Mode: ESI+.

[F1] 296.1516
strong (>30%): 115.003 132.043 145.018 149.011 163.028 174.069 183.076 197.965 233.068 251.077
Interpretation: Fragments with one fitting formula: 115.003 C4H3O4+. Formula: undetermined. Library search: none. Elutes at 3.8 min.

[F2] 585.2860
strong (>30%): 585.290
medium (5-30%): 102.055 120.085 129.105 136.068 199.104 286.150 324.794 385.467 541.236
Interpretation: Tentative composition C24H50KO13+. This ion alone may not settle the call. Elutes at 3.8 min.

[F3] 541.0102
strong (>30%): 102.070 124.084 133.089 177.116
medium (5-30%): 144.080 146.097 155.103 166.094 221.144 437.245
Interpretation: Fragments with one fitting formula: 146.097 C10H12N+, 144.080 C10H10N+. Formula: undetermined. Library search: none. Elutes at 5.4 min.

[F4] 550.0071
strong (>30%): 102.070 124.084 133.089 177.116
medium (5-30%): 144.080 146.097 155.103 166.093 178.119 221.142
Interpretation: Fragments with one fitting formula: 146.097 C10H12N+, 144.080 C10H10N+. Formula: undetermined. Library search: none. Elutes at 5.4 min.

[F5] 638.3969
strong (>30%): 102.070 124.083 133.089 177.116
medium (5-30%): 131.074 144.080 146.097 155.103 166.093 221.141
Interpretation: Fragments with one fitting formula: 146.097 C10H12N+, 144.080 C10H10N+. Formula: undetermined. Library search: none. Elutes at 5.7 min.

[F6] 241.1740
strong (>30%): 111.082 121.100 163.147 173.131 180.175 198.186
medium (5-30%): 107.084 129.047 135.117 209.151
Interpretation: Fragments with one fitting formula: 135.117 C10H15+. Formula: undetermined. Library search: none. Elutes at 6.0 min.

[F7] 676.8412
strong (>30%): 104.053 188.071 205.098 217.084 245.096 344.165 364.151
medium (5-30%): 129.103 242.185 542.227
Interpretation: Fragments with one fitting formula: 129.103 C6H13N2O+. Formula: undetermined. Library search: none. Elutes at 6.3 min.

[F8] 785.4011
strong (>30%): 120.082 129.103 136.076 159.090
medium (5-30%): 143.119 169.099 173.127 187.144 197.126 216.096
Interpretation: Fragments with one fitting formula: 129.103 C6H13N2O+. Formula: undetermined. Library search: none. Elutes at 6.7 min.

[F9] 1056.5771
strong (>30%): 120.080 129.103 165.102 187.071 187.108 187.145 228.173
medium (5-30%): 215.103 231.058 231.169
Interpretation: Tentative composition C48H93NNaO18P2+. This ion alone may not settle the call. Elutes at 6.8 min.
Peak assignments: 231.169 C14H24NaO+ | 187.108 C11H16NaO+ | 120.080 C8H10N+

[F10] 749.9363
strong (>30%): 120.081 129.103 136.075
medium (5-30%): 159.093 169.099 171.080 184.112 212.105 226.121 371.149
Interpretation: Fragments with one fitting formula: 129.103 C6H13N2O+, 120.081 C8H10N+. Commonly read as 120.081 (phenylalanine immonium), though other structures fit. Formula: undetermined. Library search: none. Elutes at 6.8 min.

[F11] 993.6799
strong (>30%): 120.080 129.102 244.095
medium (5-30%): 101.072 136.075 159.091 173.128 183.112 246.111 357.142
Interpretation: Tentative composition C48H101N2O14P2+. The selected precursor is its M+2 isotope peak. Elutes at 6.8 min.

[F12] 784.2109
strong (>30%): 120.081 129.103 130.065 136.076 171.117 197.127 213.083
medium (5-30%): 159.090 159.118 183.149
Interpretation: Fragments with one fitting formula: 171.117 C13H15+, 136.076 C8H10NO+, 130.065 C9H8N+, 129.103 C6H13N2O+, 120.081 C8H10N+. Commonly read as 136.076 (tyrosine immonium), 130.065 (indole methylene), 120.081 (phenylalanine immonium), though other structures fit. Formula: undetermined. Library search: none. Elutes at 6.8 min.

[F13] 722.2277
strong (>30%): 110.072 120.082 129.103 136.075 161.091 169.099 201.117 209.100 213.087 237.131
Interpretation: Fragments with one fitting formula: 129.103 C6H13N2O+. Formula: undetermined. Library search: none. Elutes at 6.9 min.

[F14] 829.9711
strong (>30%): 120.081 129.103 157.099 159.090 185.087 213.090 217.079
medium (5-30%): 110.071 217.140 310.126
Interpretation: Fragments with one fitting formula: 129.103 C6H13N2O+, 120.081 C8H10N+. Commonly read as 120.081 (phenylalanine immonium), though other structures fit. Formula: undetermined. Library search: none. Elutes at 7.5 min.

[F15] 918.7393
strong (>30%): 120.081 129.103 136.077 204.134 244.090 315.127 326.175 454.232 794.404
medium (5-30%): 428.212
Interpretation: Fragments with one fitting formula: 129.103 C6H13N2O+, 120.081 C8H10N+. Commonly read as 120.081 (phenylalanine immonium), though other structures fit. Formula: undetermined. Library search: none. Elutes at 7.5 min.

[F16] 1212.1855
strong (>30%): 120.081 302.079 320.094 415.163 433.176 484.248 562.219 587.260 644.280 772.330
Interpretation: Fragments with one fitting formula: 120.081 C8H10N+. Commonly read as 120.081 (phenylalanine immonium), though other structures fit. Formula: undetermined. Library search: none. Elutes at 7.8 min.

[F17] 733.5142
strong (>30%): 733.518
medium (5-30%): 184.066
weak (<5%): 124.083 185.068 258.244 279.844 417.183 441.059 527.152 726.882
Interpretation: Tentative composition C41H75NaO7P+. This ion alone may not settle the call. Elutes at 12.0 min.

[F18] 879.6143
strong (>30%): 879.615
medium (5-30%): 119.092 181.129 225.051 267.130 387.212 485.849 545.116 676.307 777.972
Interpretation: Tentative composition C48H89NaO10P+. This ion alone may not settle the call. Elutes at 12.1 min.

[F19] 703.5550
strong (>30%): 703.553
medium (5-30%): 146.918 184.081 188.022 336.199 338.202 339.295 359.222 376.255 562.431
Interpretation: Formula: undetermined. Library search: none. Elutes at 12.6 min.

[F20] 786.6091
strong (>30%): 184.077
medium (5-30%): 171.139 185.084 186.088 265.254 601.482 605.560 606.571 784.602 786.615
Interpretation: Tentative composition C43H85N3O7P+. Elutes at 13.1 min.

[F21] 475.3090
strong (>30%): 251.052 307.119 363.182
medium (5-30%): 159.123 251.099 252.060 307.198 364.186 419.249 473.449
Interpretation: Tentative composition C34H39N2+. Much of the strong signal is not assigned to this ion. Elutes at 14.1 min.

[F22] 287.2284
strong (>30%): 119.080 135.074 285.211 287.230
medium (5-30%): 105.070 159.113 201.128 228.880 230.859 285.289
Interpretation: Formula: undetermined. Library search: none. Elutes at 14.3 min.

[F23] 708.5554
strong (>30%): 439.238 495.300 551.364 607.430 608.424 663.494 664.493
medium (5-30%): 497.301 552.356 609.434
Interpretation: Losses from the precursor: C2H7N to 663.494. Formula: undetermined. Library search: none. Elutes at 15.0 min.

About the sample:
Sample origin: Homo sapiens
MS platform: maXis
Method: aqueous extract, maXis
Material: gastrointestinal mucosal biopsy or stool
Title: Human dataset
